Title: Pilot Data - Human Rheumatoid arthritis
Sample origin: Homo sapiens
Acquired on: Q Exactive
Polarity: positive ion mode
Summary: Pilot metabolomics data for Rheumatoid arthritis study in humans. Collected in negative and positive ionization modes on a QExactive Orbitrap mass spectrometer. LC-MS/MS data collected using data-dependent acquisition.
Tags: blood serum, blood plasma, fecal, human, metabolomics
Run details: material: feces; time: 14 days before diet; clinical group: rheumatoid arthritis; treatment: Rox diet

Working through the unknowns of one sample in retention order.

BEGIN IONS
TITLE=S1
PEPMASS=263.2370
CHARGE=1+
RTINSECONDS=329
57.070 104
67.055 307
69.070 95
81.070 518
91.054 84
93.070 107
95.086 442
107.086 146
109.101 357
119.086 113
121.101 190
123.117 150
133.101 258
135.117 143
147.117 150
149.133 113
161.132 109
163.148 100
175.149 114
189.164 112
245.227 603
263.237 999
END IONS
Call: Mass differences fit H2O to 245.227. Fragment formulas: 245.227 C18H29+, 109.101 C8H13+, 95.086 C7H11+, 81.070 C6H9+. The ion is C18H31O+. Class: Fatty Acyls. (p = 1.00)

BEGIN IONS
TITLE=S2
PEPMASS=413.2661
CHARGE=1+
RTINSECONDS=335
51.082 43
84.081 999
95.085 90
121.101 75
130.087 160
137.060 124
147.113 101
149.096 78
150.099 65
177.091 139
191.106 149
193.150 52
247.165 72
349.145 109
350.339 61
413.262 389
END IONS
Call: Fragments with one fitting formula: 149.096 C10H13O+, 147.113 C6H15N2O2+, 137.060 C8H9O2+, 130.087 C6H12NO2+, 121.101 C9H13+, 95.085 C7H11+, 84.081 C5H10N+. No formula scored well. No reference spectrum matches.

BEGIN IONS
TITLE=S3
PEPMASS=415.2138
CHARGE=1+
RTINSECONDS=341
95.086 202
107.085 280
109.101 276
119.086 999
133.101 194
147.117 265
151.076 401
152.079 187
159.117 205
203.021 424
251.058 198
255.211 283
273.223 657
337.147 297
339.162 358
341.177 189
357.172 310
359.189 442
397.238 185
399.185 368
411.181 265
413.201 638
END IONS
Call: Fragments with one fitting formula: 159.117 C12H15+, 151.076 C9H11O2+, 147.117 C11H15+, 133.101 C10H13+, 119.086 C9H11+, 109.101 C8H13+, 107.085 C8H11+, 95.086 C7H11+. No formula scored well. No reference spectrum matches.

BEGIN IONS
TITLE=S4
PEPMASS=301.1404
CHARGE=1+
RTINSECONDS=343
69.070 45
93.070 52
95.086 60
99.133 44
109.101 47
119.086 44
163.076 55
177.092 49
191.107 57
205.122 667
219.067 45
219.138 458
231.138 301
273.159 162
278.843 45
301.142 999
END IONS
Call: Tentative composition C16H22NaO4+. This scan alone may not settle the call. (p = 0.70)

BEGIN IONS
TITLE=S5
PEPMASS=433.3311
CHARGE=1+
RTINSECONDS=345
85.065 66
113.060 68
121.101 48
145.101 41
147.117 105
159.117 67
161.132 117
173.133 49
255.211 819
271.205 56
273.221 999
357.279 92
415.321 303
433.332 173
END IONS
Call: Mass differences fit H2O to 415.321. Main product ions: 415.321 C27H43O3+, 273.221 C19H29O+, 255.211 C19H27+, 161.132 C12H17+. Tentatively Barbourgenin, CC1C2C(CC3C4CCC5CC(O)CCC5(C)C4CCC32C)OC12CCC(CO)CO2 or a related isomer (C27H44O4, [M+H]+). (p = 0.50).
Ranked candidates for C27H44O4 [M+H]+: Barbourgenin, CC1C2C(CC3C4CCC5CC(O)CCC5(C)C4CCC32C)OC12CCC(CO)CO2, p=0.05 | CC1C2C(CC3C4CCC5CC(O)CCC5(C)C4CCC32C)OC12CCC(C)(O)CO2, p=0.05 | CC1COC2(OC3CC4C5CCC6CC(O)CCC6(C)C5CCC4(C)C3C2C)C(O)C1, p=0.04 | CC1COC(C2(O)OC3CC4C5CCC6CC(O)CCC6(C)C5CCC4(C)C3C2C)C1, p=0.03 | not listed, p=0.83

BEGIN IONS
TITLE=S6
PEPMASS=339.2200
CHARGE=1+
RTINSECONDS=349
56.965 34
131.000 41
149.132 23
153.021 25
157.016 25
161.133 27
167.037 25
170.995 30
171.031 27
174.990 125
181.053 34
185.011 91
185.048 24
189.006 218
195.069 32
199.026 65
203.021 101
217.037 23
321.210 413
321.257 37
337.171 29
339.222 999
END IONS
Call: Reads as metal adduct ion. (p = 0.51)

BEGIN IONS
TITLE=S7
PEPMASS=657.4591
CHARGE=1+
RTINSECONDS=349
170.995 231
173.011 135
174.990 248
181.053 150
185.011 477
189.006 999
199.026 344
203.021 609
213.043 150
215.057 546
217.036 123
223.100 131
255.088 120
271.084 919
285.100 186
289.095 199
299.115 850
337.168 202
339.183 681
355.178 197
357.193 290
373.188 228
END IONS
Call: Ranked ion formulas (unconfirmed): C35H66N2O7P+ (score 0.16, explains 96%). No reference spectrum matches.

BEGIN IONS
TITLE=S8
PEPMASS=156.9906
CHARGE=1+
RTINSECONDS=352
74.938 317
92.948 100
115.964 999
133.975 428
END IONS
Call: Reads as inorganic or metal-containing ion. (p = 0.80)

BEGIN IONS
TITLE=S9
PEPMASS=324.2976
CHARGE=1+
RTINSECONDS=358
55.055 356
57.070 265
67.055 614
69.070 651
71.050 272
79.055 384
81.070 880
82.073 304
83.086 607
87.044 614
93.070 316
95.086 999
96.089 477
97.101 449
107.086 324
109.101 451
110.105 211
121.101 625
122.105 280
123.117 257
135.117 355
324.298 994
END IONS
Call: The ion is C21H39O2+. What was isolated is the M+1 isotope of that ion. (p = 0.95)

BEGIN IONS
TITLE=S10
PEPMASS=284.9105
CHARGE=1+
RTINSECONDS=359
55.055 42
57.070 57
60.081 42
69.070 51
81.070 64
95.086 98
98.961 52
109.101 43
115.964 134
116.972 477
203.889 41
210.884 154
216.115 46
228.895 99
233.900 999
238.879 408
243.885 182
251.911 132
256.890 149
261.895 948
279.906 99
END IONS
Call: Reads as inorganic or metal-containing ion. (p = 0.80)

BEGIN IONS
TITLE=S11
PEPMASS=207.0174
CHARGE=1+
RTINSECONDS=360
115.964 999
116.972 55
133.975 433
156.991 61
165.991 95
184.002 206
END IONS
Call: Reads as inorganic or metal-containing ion. This scan alone may not settle the call. (p = 0.78)

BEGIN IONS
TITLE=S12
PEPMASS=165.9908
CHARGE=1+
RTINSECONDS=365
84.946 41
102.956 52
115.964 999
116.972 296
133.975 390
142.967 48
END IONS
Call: Reads as inorganic or metal-containing ion. (p = 0.80)

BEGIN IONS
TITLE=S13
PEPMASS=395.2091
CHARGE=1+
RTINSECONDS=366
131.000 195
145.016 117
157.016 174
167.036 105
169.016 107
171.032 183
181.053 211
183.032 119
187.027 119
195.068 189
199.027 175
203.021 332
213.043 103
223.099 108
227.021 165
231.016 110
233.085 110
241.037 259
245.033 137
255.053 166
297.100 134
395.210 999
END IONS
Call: Reads as metal adduct ion. (p = 0.73)

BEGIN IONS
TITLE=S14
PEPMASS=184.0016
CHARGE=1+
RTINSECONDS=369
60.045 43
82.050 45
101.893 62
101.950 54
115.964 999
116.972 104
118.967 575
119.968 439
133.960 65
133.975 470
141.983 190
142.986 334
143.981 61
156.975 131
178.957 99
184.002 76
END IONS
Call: Reads as inorganic or metal-containing ion. (p = 0.80)

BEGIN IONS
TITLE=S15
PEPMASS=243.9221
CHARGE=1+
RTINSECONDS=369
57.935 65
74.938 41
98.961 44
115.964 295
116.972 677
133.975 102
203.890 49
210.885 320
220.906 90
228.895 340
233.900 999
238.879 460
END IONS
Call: Reads as inorganic or metal-containing ion. (p = 0.80)
